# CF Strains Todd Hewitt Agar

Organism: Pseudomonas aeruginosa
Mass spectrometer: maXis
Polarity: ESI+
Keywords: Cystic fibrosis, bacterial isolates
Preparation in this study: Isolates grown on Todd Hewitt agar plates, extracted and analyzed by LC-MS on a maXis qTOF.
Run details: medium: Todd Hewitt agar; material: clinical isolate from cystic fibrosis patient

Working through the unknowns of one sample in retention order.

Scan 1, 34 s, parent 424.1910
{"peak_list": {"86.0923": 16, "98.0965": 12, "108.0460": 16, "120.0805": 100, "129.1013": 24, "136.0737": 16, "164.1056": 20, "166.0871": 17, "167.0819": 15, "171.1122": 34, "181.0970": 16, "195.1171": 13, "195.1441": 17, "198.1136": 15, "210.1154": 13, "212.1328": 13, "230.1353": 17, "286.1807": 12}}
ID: By mass alone: 120.0805 C8H10N+, 98.0965 C6H12N+. Commonly read as 120.0805 (phenylalanine immonium), though other structures fit.

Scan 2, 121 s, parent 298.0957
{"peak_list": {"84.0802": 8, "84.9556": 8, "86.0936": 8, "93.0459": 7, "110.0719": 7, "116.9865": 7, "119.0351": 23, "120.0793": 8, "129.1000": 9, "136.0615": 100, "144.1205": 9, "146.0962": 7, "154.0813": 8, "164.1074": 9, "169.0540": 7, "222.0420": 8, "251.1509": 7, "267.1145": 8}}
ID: Ion formula probably C11H16N5O3S+.
Peak assignments: 222.0420: C8H8N5OS+; 169.0540: C6H9N4S+; 136.0615: C5H6N5+; 120.0793: C8H10N+; 119.0351: C5H3N4+; 84.0802: C5H10N+

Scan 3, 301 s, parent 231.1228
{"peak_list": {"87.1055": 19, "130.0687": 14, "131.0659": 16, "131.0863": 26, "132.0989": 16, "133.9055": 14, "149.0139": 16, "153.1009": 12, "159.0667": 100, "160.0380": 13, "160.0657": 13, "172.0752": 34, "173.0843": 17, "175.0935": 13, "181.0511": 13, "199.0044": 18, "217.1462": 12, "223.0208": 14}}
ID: Candidate ion formulas, none certain: C12H15N4O+ (43% of fragment height). By mass alone: 131.0863 C10H11+.

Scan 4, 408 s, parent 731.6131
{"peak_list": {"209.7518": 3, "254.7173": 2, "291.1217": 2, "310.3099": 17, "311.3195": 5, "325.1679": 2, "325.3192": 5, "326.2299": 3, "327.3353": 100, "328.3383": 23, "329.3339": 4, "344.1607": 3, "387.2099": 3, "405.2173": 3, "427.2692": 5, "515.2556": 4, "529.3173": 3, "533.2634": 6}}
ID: A weak lead: HexCer 35:1;O2, C41H79NO8, [M+NH4]+.
Peak assignments: 327.3353: C20H43N2O+; 325.3192: C20H41N2O+; 310.3099: C20H40NO+

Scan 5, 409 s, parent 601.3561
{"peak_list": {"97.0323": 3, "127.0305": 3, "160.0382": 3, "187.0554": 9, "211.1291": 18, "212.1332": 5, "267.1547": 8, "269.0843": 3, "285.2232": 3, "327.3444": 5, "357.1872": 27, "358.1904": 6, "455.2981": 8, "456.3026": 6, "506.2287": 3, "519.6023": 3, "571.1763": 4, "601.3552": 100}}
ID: Mass differences fit C6H10O4 to 455.2981.

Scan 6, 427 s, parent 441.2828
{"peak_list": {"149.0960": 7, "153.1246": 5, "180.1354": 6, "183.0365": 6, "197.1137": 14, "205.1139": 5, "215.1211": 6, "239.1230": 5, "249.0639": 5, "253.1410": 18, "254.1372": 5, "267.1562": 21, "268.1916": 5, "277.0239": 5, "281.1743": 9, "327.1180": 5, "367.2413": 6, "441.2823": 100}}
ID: Ion formula probably C22H42NaO7+.

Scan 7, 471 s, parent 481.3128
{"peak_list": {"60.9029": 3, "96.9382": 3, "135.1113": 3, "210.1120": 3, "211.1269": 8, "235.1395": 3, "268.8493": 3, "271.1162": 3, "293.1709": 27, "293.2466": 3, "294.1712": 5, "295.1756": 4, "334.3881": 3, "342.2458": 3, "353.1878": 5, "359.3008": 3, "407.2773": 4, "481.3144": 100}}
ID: By mass alone: 135.1113 C5H15N2O2+.

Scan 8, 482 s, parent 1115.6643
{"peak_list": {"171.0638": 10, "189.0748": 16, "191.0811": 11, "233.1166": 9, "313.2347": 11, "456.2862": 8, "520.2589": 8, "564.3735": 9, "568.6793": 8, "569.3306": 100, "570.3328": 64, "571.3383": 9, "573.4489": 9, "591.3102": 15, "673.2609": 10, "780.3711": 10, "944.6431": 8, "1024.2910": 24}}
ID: Ion formula probably C56H100NaO20+. This ion alone may not settle the call. Some main peaks are unassigned, so the spectrum may be mixed.

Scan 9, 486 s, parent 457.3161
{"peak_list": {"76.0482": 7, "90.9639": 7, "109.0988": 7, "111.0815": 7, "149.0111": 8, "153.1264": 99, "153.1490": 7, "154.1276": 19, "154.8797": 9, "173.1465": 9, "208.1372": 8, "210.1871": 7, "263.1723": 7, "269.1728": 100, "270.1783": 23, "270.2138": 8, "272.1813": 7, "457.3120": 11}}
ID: Unknown.

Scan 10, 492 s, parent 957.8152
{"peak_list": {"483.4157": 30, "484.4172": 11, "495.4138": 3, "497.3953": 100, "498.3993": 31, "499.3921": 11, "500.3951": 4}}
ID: Ion formula probably C60H109O8+.
Chance of each structure for C60H108O8 [M+H]+: 0.38 Anhydrosorbitol trioleate, CCCCCCCCC=CCCCCCCCC(=O)OCC(OC(=O)CCCCCCCC=CCCCCCCCC)C1OCC(O)C1OC(=O)CCCCCCCC=CCCCCCCCC; 0.62 something else
Peak assignments: 499.3921: C36H51O+; 497.3953: C33H53O3+; 483.4157: C33H55O2+

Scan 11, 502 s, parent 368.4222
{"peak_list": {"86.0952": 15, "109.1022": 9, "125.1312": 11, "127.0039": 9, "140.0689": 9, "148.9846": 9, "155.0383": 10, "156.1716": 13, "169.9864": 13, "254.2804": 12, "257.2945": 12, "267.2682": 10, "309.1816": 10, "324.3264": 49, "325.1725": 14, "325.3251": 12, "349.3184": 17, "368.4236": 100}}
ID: Ion formula probably C25H54N+. A better scan would help confirm this. Some main peaks are unassigned, so the spectrum may be mixed.
